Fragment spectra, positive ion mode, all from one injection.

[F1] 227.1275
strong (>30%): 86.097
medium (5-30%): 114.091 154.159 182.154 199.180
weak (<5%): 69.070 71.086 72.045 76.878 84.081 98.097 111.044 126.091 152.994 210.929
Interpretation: Low-mass fragments fit 86.097 C5H12N+. RT 14.5 min.

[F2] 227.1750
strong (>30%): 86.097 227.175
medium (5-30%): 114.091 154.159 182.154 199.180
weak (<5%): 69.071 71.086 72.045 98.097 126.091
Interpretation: Tentatively Cyclo(L-leucyl-leucyl), CC(C)CC1NC(=O)C(CC(C)C)NC1=O or a related isomer (C12H22N2O2, [M+H]+). (p = 0.52). RT 14.6 min.
Chance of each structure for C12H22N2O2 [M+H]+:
- 0.52 Cyclo(L-leucyl-leucyl), CC(C)CC1NC(=O)C(CC(C)C)NC1=O
- 0.04 Cyclo-(Leu-Ile), CCC(C)C1N=C(O)C(CC(C)C)N=C1O
- 0.44 not listed
Annotated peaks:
- 69.071 C5H9+
- 86.097 C5H12N+
- 114.091 C6H12NO+
- 154.159 C10H20N+ (C2H3NO2 lost)
- 182.154 C11H20NO+ (CH3NO lost)
- 199.180 C11H23N2O+ (CO lost)
- 227.175 C12H23N2O2+ precursor

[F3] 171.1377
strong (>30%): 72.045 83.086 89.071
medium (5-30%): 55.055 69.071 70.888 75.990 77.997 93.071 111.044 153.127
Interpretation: Ion C10H19O2+, likely [M+H]+ of C10H18O2; structure open. RT 14.6 min.

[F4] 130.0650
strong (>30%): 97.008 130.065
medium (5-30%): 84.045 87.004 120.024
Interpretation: The ion is C9H8N+. A better scan would help confirm this. Much of the strong signal is not assigned to this ion. RT 14.6 min.

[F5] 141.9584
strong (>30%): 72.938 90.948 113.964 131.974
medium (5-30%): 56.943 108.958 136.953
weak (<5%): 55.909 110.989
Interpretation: Likely inorganic or metal-containing ion. (p = 0.80). RT 14.8 min.

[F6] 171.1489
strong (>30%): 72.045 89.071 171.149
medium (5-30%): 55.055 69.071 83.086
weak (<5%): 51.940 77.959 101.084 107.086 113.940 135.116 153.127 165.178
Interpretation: Ion C9H19N2O+, likely [M+H]+ of C9H18N2O; structure open. (p = 0.88). RT 14.8 min.
Chance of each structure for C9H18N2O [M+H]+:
- 0.27 3-Cyclohexyl-1,1-dimethylurea, CN(C)C(=O)NC1CCCCC1
- 0.73 not listed
Annotated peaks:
- 55.055 C4H7+
- 69.071 C5H9+
- 72.045 C3H6NO+ (C6H13N lost)
- 83.086 C6H11+ (C3H8N2O lost)
- 89.071 C3H9N2O+ (C6H10 lost)
- 107.086 C8H11+ (CH8N2O lost)
- 171.149 C9H19N2O+ precursor

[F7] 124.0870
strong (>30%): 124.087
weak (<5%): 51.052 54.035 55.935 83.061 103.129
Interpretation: Tentative composition C6H10N3+. RT 14.8 min.

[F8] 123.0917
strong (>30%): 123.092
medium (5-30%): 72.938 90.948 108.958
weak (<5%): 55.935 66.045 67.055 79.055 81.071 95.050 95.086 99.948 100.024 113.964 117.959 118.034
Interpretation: Tentative composition C7H11N2+. The call may need more than this one scan. RT 14.8 min.

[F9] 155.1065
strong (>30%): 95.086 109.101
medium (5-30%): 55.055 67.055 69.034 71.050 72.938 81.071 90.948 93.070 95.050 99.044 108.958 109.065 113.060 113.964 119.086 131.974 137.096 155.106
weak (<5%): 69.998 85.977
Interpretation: Ion C9H15O2+, likely [M+H]+ of C9H14O2; structure open. (p = 0.78). RT 14.9 min.
Chance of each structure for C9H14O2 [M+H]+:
- 0.20 5-pent-1-enyloxolan-2-one, CCCC=CC1CCC(=O)O1
- 0.80 not listed
Annotated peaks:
- 55.055 C4H7+
- 67.055 C5H7+ (C4H8O2 lost)
- 69.034 C4H5O+ (C5H10O lost)
- 71.050 C4H7O+ (C5H8O lost)
- 81.071 C6H9+ (C3H6O2 lost)
- 93.070 C7H9+ (C2H6O2 lost)
- 95.050 C6H7O+ (C3H8O lost)
- 95.086 C7H11+ (C2H4O2 lost)
- 99.044 C5H7O2+ (C4H8 lost)
- 109.065 C7H9O+ (C2H6O lost)
- 109.101 C8H13+ (CH2O2 lost)
- 113.060 C6H9O2+ (C3H6 lost)
- 119.086 C9H11+ (2 H2O lost)
- 137.096 C9H13O+ (H2O lost)
- 155.106 C9H15O2+ precursor

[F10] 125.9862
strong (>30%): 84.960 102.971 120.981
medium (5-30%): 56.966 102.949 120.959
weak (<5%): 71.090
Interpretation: Likely inorganic or metal-containing ion. (p = 0.80). RT 14.9 min.

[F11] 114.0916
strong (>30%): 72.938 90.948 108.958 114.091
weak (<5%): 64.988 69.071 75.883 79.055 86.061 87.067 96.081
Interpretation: Tentative composition C6H12NO+. May be an in-source fragment. Much of the strong signal is not assigned to this ion. RT 15.0 min.

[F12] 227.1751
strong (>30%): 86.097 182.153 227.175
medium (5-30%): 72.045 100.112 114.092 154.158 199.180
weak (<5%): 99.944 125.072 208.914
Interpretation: Tentatively Cyclo(L-leucyl-leucyl), CC(C)CC1NC(=O)C(CC(C)C)NC1=O or a related isomer (C12H22N2O2, [M+H]+). (p = 0.50). RT 15.0 min.
Chance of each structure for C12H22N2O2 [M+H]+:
- 0.50 Cyclo(L-leucyl-leucyl), CC(C)CC1NC(=O)C(CC(C)C)NC1=O
- 0.04 Cyclo-(Leu-Ile), CCC(C)C1N=C(O)C(CC(C)C)N=C1O
- 0.46 not listed
Annotated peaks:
- 72.045 C3H6NO+
- 86.097 C5H12N+
- 100.112 C6H14N+
- 114.092 C6H12NO+
- 125.072 C6H9N2O+
- 154.158 C10H20N+ (C2H3NO2 lost)
- 199.180 C11H23N2O+ (CO lost)
- 227.175 C12H23N2O2+ precursor

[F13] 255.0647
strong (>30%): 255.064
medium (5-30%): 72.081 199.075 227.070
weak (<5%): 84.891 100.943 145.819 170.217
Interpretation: The ion is C15H11O4+. A better scan would help confirm this. RT 15.0 min.

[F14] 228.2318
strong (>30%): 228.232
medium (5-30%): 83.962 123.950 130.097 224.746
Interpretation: Tentative composition C14H30NO+. A better scan would help confirm this. RT 15.0 min.

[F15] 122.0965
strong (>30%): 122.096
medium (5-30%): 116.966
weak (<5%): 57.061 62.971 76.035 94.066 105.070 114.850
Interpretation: Tentative composition C8H12N+. RT 15.1 min.

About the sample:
Acquired on: Q Exactive
Sample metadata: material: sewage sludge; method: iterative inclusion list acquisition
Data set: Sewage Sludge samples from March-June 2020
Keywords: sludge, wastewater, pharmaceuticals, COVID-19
